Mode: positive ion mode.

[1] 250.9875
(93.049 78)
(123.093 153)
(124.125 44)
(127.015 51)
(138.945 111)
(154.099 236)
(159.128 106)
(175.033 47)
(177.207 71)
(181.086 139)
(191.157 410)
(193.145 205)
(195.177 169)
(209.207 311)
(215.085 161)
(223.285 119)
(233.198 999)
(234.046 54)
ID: Reads as inorganic or metal-containing ion. A better scan would help confirm this. Estimated probability 0.78. Observed at 84.2 min.

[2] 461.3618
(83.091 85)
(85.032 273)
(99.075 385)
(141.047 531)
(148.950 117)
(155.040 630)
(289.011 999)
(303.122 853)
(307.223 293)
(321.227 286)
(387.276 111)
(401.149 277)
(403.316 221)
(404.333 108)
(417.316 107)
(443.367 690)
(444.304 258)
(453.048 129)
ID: Best ion formula, uncertain: C29H49O4+. A better scan would help confirm this. Some main peaks are unassigned, so the spectrum may be mixed. Observed at 85.0 min.

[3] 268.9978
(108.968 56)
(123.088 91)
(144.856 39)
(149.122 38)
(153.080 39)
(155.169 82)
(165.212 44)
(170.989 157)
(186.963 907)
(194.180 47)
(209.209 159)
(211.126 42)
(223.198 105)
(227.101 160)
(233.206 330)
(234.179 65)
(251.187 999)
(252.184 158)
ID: Likely salt cluster ion: C6H9O6Na4+. A better scan would help confirm this. Estimated probability 0.95. Observed at 84.2 min.

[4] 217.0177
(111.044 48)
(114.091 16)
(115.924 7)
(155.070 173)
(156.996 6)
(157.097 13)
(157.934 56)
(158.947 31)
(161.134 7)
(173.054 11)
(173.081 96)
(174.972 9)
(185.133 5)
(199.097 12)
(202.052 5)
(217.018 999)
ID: No confident formula. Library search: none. Observed at 84.3 min.

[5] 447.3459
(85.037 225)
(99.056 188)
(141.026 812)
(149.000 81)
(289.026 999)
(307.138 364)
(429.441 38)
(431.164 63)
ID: Best ion formula, uncertain: C28H47O4+. A better scan would help confirm this. Some main peaks are unassigned, so the spectrum may be mixed. Observed at 84.5 min.

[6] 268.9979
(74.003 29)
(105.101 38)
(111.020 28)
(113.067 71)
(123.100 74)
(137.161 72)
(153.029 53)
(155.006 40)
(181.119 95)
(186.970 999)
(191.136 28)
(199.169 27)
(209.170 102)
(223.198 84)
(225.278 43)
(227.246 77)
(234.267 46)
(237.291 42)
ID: Likely salt cluster ion: C6H9O6Na4+. A better scan would help confirm this. Estimated probability 0.95. Observed at 85.2 min.

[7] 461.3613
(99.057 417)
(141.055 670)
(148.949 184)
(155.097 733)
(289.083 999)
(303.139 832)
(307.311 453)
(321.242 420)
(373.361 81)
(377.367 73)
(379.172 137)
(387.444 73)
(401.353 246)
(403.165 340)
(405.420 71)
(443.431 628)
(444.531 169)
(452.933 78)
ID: Best ion formula, uncertain: C29H49O4+. A better scan would help confirm this. Some main peaks are unassigned, so the spectrum may be mixed. Observed at 84.0 min.

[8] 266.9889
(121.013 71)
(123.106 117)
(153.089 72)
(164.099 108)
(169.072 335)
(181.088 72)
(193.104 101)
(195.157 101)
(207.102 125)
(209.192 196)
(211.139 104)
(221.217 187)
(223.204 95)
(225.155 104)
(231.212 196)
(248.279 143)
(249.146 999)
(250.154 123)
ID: Reads as inorganic or metal-containing ion. A better scan would help confirm this. Estimated probability 0.78. Observed at 85.1 min.

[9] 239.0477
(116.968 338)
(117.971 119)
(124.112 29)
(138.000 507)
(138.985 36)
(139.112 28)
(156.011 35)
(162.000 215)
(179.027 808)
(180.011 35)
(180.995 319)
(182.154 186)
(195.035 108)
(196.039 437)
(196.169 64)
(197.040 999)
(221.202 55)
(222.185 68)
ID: Reads as inorganic or metal-containing ion. A better scan would help confirm this. Estimated probability 0.78. Observed at 85.2 min.

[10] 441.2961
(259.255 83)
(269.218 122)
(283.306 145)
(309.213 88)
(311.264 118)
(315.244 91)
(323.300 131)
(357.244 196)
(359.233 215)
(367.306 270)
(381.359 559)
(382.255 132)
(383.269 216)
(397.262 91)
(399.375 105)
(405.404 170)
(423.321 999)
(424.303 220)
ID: Best ion formula, uncertain: C26H42NaO4+. Another ion of the same compound would help confirm this. Some main peaks are unassigned, so the spectrum may be mixed. Observed at 84.9 min.

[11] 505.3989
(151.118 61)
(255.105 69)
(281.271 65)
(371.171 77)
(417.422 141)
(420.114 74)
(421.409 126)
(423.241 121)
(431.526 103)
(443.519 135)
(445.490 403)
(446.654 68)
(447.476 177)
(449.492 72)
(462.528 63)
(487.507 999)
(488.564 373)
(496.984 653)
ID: Best ion formula, uncertain: C30H53N2O4+. A better scan would help confirm this. Some main peaks are unassigned, so the spectrum may be mixed. Observed at 85.1 min.

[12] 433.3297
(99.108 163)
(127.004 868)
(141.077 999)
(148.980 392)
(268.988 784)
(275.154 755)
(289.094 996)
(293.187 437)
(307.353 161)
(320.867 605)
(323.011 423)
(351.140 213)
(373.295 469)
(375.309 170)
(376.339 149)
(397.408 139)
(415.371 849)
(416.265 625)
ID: Best ion formula, uncertain: C27H45O4+. A better scan would help confirm this. Some main peaks are unassigned, so the spectrum may be mixed. Observed at 84.9 min.

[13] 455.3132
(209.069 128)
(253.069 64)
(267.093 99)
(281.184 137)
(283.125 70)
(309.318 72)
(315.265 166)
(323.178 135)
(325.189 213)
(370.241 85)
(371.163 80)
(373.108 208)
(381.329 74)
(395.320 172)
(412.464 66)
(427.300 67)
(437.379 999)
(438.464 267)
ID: Best ion formula, uncertain: C27H44NaO4+. Another ion of the same compound would help confirm this. Some main peaks are unassigned, so the spectrum may be mixed. Observed at 84.7 min.

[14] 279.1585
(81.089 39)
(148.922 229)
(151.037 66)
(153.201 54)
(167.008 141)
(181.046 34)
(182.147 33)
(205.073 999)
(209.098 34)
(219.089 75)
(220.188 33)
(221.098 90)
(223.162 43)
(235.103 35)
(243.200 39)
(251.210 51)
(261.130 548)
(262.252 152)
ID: Ion formula C16H23O4+; adduct and structure open. A better scan would help confirm this. Some main peaks are unassigned, so the spectrum may be mixed. Observed at 84.4 min.

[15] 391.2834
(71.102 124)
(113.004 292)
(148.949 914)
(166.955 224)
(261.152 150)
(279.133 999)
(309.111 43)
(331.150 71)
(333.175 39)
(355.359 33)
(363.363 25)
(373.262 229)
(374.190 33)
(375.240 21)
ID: Best ion formula, uncertain: C24H39O4+. A better scan would help confirm this. Some main peaks are unassigned, so the spectrum may be mixed. Observed at 84.6 min.

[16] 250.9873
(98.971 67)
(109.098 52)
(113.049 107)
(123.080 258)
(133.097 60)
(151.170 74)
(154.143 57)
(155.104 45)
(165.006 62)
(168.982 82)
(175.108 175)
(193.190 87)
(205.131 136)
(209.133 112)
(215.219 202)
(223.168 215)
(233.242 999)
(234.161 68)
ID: Reads as inorganic or metal-containing ion. A better scan would help confirm this. Estimated probability 0.78. Observed at 85.2 min.

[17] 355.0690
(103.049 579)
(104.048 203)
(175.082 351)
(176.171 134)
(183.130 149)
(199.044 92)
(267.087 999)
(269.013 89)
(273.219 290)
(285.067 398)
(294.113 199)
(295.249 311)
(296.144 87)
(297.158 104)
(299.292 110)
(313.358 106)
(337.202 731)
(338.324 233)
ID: Reads as siloxane background ion. A better scan would help confirm this. Estimated probability 0.93. Observed at 84.8 min.

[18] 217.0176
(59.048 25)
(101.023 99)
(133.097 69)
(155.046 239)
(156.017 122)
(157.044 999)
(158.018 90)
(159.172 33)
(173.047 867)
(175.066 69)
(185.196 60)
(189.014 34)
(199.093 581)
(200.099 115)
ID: Small ions: 101.023 C4H5O3+. No confident formula. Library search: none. Observed at 85.4 min.

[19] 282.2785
(95.085 79) (C7H11+)
(97.101 124) (C7H13+)
(100.075 56) (C5H10NO+)
(109.101 65) (C8H13+)
(111.117 85) (C8H15+)
(114.091 99) (C6H12NO+)
(121.101 71) (C9H13+)
(125.096 46) (C8H13O+)
(128.107 88) (C7H14NO+)
(135.117 111) (C10H15+)
(139.112 45) (C9H15O+)
(142.123 64) (C8H16NO+)
(149.132 108) (C11H17+)
(156.138 50) (C9H18NO+)
(163.148 75)
(247.242 356) (C18H31+ loss of H2O + NH3)
(265.252 304) (C18H33O+ loss of NH3)
(282.279 999) (C18H36NO+ (precursor))
ID: A weak lead: FA 18:1 amide, C18H35NO, [M+H]+. Estimated probability 0.61. Observed at 84.8 min.

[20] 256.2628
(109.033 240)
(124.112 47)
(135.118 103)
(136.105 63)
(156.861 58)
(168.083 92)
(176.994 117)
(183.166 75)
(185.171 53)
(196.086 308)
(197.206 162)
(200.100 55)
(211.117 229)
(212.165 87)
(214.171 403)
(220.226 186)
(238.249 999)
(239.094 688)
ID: Best ion formula, uncertain: C16H34NO+. Some main peaks are unassigned, so the spectrum may be mixed. Observed at 84.7 min.

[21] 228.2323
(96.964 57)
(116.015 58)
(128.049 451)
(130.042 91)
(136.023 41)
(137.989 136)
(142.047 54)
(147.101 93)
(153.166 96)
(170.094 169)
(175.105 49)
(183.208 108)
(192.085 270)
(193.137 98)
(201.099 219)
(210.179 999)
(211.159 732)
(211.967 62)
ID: Best ion formula, uncertain: C14H30NO+. A better scan would help confirm this. Some main peaks are unassigned, so the spectrum may be mixed. Observed at 84.6 min.

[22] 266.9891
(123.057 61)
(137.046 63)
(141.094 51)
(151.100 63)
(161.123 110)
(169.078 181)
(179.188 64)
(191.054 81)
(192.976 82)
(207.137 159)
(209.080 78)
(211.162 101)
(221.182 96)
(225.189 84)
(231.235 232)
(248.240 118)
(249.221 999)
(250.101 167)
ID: Reads as inorganic or metal-containing ion. A better scan would help confirm this. Estimated probability 0.78. Observed at 84.1 min.

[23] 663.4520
(439.203 134) (C26H32O4P+)
(495.265 999) (C30H40O4P+)
(551.328 700) (C34H48O4P+)
(607.391 192) (C38H56O4P+ loss of C4H8)
(663.454 23) (C42H64O4P+ (precursor))
ID: Tentatively Tris(2,4-di-tert-butylphenyl)phosphate, CC(C)(C)c1ccc(OP(=O)(Oc2ccc(C(C)(C)C)cc2C(C)(C)C)Oc2ccc(C(C)(C)C)cc2C(C)(C)C)c(C(C)(C)C)c1 (C42H63O4P, [M+H]+). Estimated probability 0.54. Observed at 84.5 min.
Possible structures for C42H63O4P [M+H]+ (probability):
  Tris(2,4-di-tert-butylphenyl)phosphate, CC(C)(C)c1ccc(OP(=O)(Oc2ccc(C(C)(C)C)cc2C(C)(C)C)Oc2ccc(C(C)(C)C)cc2C(C)(C)C)c(C(C)(C)C)c1, p=54%
  tris(3,5-ditert-butylphenyl) phosphate, CC(C)(C)c1cc(OP(=O)(Oc2cc(C(C)(C)C)cc(C(C)(C)C)c2)Oc2cc(C(C)(C)C)cc(C(C)(C)C)c2)cc(C(C)(C)C)c1, p=4%
  none of these, p=42%

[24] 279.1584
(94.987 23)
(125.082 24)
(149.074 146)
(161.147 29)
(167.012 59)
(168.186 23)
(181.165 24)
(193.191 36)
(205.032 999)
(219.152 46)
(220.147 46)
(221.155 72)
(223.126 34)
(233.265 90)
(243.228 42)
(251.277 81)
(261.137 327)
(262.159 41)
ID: Best ion formula, uncertain: C16H23O4+. Some main peaks are unassigned, so the spectrum may be mixed. Observed at 85.4 min.

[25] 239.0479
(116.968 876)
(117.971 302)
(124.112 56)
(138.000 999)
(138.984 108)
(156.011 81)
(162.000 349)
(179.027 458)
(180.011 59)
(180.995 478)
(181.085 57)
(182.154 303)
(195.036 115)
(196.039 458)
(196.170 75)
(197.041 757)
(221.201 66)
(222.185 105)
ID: Precursor loses C2H4O2 to 179.027. No confident formula. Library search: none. Observed at 84.2 min.

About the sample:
Sample origin: Homo sapiens
Instrument: LTQ Orbitrap Velos
Preparation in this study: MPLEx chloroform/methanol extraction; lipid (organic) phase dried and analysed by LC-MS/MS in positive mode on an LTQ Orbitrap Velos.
Treatment: icMERS-CoV infection
Method: lipidomics, positive mode
Material: Calu-3 2B4 cells
Time: 3 hours
Title: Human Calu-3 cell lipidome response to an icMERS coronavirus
